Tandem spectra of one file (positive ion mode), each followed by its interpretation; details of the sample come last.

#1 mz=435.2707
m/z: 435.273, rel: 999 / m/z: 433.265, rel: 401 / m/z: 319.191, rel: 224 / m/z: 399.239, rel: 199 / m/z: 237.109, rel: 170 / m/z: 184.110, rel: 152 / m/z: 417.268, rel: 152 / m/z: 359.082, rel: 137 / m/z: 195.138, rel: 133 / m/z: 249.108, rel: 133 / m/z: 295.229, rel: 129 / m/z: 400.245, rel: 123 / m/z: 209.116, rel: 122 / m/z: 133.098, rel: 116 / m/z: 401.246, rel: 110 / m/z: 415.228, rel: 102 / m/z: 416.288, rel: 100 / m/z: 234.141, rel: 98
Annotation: Tentative composition C25H39O6+. This scan alone may not settle the call. Elutes at 281 s.

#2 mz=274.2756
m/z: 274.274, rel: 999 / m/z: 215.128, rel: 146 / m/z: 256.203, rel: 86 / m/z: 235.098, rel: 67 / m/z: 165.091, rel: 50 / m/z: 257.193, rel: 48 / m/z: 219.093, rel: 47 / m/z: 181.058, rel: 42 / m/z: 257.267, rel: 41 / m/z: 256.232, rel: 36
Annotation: Tentative composition C16H36NO2+. This scan alone may not settle the call. Elutes at 283 s.

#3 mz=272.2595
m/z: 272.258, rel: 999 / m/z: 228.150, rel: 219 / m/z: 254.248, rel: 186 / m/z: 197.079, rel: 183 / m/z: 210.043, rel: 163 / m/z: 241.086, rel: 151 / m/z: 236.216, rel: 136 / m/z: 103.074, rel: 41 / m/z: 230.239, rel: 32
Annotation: The ion is C16H34NO2+. This scan alone may not settle the call. Elutes at 291 s.

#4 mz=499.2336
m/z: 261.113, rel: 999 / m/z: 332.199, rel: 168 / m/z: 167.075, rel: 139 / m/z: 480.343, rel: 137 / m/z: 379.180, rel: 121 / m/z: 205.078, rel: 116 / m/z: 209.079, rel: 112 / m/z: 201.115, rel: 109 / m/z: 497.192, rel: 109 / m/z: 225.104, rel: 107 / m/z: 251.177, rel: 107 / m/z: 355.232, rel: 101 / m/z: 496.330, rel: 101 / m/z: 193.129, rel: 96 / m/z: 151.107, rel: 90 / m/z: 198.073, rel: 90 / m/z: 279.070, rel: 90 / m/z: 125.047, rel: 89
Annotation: Tentative composition C26H36NaO8+. This scan alone may not settle the call. Elutes at 249 s.
Annotated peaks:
m/z 261.113 C15H17O4+

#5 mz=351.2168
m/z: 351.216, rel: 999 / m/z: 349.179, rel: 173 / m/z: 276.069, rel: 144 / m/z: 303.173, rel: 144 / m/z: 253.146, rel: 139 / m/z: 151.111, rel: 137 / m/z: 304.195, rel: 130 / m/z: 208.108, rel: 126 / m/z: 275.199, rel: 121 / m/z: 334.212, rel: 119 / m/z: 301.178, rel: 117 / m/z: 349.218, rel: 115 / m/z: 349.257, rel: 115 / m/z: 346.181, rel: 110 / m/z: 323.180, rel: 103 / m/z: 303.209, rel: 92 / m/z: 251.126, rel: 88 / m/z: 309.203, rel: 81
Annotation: Tentative composition C20H31O5+. This scan alone may not settle the call. Elutes at 264 s.

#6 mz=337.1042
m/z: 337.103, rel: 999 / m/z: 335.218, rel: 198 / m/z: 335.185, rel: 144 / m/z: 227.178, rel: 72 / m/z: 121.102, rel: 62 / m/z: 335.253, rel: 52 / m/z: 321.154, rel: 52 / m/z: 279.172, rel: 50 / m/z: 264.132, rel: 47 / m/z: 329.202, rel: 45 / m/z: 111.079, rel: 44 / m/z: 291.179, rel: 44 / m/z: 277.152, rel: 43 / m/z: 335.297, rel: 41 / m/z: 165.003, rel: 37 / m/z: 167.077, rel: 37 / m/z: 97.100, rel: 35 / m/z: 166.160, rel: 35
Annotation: Tentative composition C18H18NaO5+. Another ion of the same compound would help confirm this. Elutes at 294 s.

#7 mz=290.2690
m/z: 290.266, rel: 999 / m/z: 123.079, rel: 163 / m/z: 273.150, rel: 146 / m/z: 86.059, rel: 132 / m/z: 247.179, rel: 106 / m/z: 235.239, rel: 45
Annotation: Tentative composition C16H36NO3+. This scan alone may not settle the call. Elutes at 286 s.

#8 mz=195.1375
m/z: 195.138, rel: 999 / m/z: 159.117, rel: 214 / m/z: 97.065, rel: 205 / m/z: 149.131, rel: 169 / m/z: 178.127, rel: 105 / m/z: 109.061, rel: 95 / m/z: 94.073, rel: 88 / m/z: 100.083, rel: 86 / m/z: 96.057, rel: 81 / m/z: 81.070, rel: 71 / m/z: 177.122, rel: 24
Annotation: Ion C12H19O2+, likely [M+H]+ of C12H18O2; structure open. Elutes at 250 s.
Annotated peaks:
m/z 81.070 C6H9+
m/z 97.065 C6H9O+ loss of C6H10O
m/z 149.131 C11H17+ loss of CH2O2
m/z 159.117 C12H15+ loss of 2 H2O
m/z 195.138 C12H19O2+ (precursor)
Chance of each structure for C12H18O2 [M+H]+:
Teuhetenone A, CC1(O)CCCC2(C)CCC(=O)C=C12 0.16
CC1C2=CC(=O)CCC2(C)CCC1O 0.15
C=CC=C1CC2CC(CO)OC2(C)C1 0.09
other 0.60

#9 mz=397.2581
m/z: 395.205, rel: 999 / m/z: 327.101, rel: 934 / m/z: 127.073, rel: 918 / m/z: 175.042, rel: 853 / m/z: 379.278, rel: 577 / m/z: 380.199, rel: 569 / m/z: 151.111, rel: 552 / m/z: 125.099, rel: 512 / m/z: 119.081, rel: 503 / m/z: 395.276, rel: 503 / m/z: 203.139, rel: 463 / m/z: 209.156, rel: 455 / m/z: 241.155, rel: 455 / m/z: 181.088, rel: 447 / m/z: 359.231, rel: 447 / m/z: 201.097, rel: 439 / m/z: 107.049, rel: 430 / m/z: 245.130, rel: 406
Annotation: Tentative composition C20H38NaO6+. Another ion of the same compound would help confirm this. Elutes at 253 s.

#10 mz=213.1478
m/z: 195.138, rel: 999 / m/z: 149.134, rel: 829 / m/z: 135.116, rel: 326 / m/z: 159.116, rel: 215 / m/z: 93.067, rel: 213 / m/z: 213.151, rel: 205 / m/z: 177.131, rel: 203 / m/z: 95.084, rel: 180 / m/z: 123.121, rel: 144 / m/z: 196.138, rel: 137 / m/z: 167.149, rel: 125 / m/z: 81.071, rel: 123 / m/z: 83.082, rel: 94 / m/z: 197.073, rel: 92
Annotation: Ion C12H21O3+, likely [M+H]+ of C12H20O3; structure open. This scan alone may not settle the call. Elutes at 250 s.
Annotated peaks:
m/z 81.071 C6H9+
m/z 95.084 C7H11+
m/z 135.116 C10H15+ loss of C2H6O3
m/z 159.116 C12H15+ loss of 3 H2O
m/z 195.138 C12H19O2+ loss of H2O

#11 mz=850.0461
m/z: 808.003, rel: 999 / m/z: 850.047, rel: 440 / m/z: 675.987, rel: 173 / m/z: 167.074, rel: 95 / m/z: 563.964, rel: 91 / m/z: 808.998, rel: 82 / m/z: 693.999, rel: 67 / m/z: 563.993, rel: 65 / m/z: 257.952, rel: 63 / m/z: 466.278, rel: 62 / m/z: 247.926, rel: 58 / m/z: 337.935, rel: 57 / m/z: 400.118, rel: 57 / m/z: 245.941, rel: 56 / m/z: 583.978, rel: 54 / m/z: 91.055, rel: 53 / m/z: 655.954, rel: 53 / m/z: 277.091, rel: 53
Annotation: Mass differences fit C3H6 to 808.003. Fragments with one fitting formula: 91.055 C7H7+. No formula scored well. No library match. Elutes at 260 s.

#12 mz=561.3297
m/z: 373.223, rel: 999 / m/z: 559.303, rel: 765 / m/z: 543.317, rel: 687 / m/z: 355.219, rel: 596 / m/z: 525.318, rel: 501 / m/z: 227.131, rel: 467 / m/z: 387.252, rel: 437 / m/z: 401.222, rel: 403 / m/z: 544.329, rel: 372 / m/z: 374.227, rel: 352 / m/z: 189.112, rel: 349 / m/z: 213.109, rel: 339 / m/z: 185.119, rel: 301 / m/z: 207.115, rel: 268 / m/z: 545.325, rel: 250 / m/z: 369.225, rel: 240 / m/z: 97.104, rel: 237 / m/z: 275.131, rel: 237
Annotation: Tentative composition C28H49O11+. This scan alone may not settle the call. Much of the strong signal is not assigned to this ion. Elutes at 298 s.

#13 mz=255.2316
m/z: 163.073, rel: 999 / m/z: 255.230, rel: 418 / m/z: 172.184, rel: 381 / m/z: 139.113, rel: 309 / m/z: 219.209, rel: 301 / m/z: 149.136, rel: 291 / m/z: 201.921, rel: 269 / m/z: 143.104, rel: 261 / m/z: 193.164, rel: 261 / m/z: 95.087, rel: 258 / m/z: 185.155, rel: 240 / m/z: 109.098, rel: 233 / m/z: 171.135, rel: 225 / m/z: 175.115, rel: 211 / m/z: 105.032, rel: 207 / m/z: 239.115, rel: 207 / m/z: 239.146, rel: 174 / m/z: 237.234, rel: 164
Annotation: Ion C16H31O2+, likely [M+H]+ of C16H30O2; structure open. Much of the strong signal is not assigned to this ion. Elutes at 247 s.

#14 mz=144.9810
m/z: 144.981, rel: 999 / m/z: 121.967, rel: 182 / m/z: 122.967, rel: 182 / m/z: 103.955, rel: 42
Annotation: Tentative composition C2H7ClO3P+. This scan alone may not settle the call. Elutes at 255 s.

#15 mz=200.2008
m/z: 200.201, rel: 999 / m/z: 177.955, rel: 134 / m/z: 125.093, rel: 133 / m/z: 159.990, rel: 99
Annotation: Tentative composition C12H26NO+. Elutes at 265 s.

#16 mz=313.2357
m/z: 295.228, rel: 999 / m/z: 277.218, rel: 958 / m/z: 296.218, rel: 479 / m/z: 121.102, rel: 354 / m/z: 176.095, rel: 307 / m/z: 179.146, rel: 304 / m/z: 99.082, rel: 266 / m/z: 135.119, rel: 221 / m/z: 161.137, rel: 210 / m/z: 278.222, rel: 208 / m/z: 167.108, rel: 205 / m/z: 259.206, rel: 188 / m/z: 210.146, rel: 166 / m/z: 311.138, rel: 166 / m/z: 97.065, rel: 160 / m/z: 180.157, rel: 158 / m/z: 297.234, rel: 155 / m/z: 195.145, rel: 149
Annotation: Ion C18H33O4+, likely [M+H]+ of C18H32O4; structure open. Elutes at 250 s.

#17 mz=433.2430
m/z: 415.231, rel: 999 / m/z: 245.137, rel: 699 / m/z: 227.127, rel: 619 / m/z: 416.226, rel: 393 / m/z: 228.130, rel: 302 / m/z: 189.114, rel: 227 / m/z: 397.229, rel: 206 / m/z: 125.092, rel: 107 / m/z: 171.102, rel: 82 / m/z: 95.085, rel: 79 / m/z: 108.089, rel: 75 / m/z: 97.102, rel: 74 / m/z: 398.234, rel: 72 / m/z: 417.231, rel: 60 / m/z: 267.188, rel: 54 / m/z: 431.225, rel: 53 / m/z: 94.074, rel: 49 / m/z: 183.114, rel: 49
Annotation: Tentative composition C21H37O9+. Elutes at 261 s.
Annotated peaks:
m/z 95.085 C7H11+
m/z 97.102 C7H13+
m/z 171.102 C9H15O3+
m/z 227.127 C12H19O4+
m/z 245.137 C12H21O5+
m/z 415.231 C21H35O8+ loss of H2O

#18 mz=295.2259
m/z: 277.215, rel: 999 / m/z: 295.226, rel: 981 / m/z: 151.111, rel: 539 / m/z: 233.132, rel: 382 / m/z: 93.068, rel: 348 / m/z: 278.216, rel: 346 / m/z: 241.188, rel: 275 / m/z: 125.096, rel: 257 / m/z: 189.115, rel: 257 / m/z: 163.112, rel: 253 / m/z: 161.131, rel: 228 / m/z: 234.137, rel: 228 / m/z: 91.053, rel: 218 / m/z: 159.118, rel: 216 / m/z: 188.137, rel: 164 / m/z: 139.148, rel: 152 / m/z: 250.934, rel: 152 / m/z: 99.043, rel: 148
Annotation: The ion is C18H31O3+. Elutes at 251 s.

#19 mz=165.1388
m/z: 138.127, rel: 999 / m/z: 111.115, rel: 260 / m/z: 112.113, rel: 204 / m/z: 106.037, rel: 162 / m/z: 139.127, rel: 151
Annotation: Ion C10H17N2+, likely [M+H]+ of C10H16N2; structure open. Elutes at 258 s.
Annotated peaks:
m/z 111.115 C8H15+ loss of C2H2N2
m/z 112.113 C7H14N+ loss of C3H3N
m/z 138.127 C9H16N+ loss of HCN

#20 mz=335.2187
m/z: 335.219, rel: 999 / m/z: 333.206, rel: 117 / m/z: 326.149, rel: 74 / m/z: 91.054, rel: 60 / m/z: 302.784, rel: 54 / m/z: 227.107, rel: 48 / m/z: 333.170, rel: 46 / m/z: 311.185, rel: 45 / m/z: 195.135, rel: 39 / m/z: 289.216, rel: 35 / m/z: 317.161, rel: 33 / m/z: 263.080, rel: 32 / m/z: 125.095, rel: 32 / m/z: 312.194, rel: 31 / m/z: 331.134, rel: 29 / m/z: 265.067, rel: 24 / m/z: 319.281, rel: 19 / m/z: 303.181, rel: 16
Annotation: The ion is C20H31O4+. This scan alone may not settle the call. Elutes at 282 s.

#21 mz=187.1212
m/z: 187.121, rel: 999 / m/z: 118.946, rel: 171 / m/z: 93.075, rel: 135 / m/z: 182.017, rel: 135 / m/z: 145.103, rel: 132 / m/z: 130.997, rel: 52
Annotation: The ion is C10H16N2Na+. Another ion of the same compound would help confirm this. Elutes at 258 s.

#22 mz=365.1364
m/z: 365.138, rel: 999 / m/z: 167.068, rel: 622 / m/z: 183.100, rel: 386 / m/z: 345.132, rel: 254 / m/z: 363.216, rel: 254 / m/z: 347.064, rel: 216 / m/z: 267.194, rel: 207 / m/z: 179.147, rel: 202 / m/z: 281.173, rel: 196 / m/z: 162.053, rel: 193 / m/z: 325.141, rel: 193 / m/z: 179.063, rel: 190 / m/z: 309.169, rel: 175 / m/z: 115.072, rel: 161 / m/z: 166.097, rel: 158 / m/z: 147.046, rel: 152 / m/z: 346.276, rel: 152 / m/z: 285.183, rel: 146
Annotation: The ion is C20H22NaO5+. Another ion of the same compound would help confirm this. Elutes at 254 s.

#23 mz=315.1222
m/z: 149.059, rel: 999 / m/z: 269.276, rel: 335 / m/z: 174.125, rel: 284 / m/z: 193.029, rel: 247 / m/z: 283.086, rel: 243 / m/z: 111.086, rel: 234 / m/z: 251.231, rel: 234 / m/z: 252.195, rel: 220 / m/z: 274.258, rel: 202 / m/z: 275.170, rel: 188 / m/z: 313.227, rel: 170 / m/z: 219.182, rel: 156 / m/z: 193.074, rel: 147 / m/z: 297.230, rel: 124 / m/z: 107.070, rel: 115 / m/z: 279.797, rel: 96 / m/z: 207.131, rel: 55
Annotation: Tentative composition C18H19O5+. This scan alone may not settle the call. Much of the strong signal is not assigned to this ion. Elutes at 271 s.

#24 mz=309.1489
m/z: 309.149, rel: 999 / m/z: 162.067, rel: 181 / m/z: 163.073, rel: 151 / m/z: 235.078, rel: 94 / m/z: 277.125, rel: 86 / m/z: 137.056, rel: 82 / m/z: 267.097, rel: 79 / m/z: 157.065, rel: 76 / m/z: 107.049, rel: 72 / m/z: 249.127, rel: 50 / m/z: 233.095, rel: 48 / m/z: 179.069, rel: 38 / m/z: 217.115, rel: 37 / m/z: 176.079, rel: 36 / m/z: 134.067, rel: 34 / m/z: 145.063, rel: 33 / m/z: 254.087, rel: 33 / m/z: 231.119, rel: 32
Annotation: Tentative composition C20H21O3+. Elutes at 287 s.

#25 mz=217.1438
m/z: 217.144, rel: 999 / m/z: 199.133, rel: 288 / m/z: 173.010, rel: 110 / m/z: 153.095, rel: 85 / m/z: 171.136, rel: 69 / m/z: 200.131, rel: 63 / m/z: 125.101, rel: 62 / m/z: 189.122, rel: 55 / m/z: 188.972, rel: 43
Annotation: Tentative composition C11H21O4+. Elutes at 258 s.

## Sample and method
Mass spectrometer: maXis
Run type: blank
Dataset: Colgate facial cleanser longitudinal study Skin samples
